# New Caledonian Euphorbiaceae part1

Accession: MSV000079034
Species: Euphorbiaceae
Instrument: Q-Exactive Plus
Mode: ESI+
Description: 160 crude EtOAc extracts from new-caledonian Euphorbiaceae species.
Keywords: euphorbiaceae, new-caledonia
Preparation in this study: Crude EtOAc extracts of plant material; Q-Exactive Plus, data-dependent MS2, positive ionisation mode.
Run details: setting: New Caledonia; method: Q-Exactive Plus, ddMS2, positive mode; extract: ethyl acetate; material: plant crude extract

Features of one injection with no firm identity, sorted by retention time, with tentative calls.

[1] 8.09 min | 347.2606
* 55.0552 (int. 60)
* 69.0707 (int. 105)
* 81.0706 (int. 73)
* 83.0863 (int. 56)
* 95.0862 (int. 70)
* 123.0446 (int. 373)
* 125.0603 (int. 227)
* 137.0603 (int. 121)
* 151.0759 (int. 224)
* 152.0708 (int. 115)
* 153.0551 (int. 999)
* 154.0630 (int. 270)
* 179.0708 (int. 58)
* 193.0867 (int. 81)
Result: Low-mass fragments fit 125.0603 C7H9O2+, 123.0446 C7H7O2+, 69.0707 C5H9+.

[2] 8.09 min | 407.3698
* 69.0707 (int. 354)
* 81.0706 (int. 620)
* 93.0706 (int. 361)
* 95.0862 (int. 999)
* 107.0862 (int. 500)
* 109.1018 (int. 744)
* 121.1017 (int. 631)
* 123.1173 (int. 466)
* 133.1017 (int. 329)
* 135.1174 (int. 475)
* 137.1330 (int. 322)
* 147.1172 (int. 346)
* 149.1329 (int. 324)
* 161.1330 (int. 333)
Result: Low-mass fragments fit 109.1018 C8H13+, 95.0862 C7H11+, 81.0706 C6H9+.

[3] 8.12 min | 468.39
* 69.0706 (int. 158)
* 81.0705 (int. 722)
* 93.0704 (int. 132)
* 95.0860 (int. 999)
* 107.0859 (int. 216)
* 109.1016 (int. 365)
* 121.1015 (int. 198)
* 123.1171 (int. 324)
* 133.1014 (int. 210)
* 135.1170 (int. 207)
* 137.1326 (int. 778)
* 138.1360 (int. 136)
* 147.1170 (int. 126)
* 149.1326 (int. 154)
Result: Low-mass fragments fit 137.1326 C10H17+, 95.0860 C7H11+, 81.0705 C6H9+.

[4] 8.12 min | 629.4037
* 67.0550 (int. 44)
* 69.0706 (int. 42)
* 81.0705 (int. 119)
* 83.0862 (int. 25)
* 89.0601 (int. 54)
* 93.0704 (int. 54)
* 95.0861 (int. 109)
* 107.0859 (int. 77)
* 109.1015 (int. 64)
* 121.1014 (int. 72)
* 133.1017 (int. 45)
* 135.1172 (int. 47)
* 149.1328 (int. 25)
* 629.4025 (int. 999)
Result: Low-mass fragments fit 107.0859 C8H11+, 95.0861 C7H11+, 81.0705 C6H9+.

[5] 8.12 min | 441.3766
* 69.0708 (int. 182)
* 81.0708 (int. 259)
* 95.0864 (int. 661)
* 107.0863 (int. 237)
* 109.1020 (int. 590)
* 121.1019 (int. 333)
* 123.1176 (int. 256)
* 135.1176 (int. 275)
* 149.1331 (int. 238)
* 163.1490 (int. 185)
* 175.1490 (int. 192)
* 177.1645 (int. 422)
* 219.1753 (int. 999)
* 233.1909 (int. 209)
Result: Low-mass fragments fit 109.1020 C8H13+, 95.0864 C7H11+, 81.0708 C6H9+.

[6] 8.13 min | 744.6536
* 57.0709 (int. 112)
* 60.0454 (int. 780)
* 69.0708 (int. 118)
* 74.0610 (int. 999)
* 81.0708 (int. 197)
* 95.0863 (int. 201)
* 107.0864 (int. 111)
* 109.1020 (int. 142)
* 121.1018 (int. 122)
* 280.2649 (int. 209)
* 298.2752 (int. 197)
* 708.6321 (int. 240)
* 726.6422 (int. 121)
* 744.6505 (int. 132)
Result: Low-mass fragments fit 95.0863 C7H11+, 81.0708 C6H9+, 74.0610 C3H8NO+.

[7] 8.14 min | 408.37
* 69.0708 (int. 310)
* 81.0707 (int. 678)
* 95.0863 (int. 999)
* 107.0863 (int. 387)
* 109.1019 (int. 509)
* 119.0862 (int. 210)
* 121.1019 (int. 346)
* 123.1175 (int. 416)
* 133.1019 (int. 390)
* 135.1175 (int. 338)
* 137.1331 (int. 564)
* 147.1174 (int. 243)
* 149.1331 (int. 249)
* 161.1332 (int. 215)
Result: Ion formula probably C30H47+. The selected precursor is its M+1 isotope peak. (p = 0.87)

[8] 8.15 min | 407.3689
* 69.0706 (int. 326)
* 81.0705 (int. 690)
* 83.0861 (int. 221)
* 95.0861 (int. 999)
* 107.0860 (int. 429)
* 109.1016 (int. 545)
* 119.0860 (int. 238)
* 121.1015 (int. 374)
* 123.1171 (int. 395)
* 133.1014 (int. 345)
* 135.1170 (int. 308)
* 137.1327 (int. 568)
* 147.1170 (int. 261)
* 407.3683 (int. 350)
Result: Low-mass fragments fit 137.1327 C10H17+, 95.0861 C7H11+, 81.0705 C6H9+.

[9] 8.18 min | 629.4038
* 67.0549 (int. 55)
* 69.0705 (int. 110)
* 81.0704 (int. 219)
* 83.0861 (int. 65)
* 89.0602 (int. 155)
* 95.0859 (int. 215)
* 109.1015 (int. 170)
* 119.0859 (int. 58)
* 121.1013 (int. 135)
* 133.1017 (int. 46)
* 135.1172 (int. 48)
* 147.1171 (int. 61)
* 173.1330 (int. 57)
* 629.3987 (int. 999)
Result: Low-mass fragments fit 109.1015 C8H13+, 95.0859 C7H11+, 81.0704 C6H9+.

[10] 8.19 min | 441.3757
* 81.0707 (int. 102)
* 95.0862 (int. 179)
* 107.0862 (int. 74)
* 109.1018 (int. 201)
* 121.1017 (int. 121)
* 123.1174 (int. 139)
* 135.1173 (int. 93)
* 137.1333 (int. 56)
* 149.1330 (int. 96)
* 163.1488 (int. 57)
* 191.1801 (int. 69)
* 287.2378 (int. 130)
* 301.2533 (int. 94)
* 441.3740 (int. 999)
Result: Low-mass fragments fit 109.1018 C8H13+, 95.0862 C7H11+, 81.0707 C6H9+.

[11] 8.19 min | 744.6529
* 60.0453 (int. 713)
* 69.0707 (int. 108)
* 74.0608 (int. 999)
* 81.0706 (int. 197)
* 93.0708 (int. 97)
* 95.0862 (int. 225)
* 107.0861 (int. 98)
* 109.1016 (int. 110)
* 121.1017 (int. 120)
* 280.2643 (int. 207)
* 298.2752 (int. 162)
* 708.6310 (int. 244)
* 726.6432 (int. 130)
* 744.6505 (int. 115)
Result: Low-mass fragments fit 95.0862 C7H11+, 74.0608 C3H8NO+, 60.0453 C2H6NO+.

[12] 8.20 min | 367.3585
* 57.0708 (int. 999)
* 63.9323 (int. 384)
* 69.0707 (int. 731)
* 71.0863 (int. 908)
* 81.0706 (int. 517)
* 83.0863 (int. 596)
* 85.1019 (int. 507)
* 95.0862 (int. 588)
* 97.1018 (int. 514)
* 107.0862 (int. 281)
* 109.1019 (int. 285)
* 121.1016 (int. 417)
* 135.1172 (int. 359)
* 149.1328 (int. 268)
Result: Low-mass fragments fit 71.0863 C5H11+, 69.0707 C5H9+, 57.0708 C4H9+.

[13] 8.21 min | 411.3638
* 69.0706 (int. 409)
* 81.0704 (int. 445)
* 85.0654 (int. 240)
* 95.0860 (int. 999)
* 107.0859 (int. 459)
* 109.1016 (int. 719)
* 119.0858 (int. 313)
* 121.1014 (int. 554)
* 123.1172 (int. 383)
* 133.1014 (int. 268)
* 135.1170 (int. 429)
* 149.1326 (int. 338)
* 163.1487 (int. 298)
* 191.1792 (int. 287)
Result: Low-mass fragments fit 109.1016 C8H13+, 107.0859 C8H11+, 95.0860 C7H11+. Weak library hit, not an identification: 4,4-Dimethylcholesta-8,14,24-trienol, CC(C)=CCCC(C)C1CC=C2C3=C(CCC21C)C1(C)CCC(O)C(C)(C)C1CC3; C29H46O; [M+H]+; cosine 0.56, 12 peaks.

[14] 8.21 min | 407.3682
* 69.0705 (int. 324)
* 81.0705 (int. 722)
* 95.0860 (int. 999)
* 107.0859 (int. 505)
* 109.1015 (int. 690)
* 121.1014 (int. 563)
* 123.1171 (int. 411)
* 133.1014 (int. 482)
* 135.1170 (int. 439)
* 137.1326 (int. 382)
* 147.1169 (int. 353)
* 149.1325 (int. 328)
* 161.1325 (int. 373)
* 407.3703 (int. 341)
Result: Low-mass fragments fit 109.1015 C8H13+, 95.0860 C7H11+, 81.0705 C6H9+.

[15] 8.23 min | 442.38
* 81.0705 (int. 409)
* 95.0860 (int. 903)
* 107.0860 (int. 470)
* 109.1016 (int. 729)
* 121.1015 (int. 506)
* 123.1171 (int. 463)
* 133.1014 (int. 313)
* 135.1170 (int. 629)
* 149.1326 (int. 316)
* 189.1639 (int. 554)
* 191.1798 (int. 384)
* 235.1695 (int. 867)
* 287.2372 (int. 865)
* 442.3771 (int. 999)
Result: Low-mass fragments fit 109.1016 C8H13+, 107.0860 C8H11+, 95.0860 C7H11+.
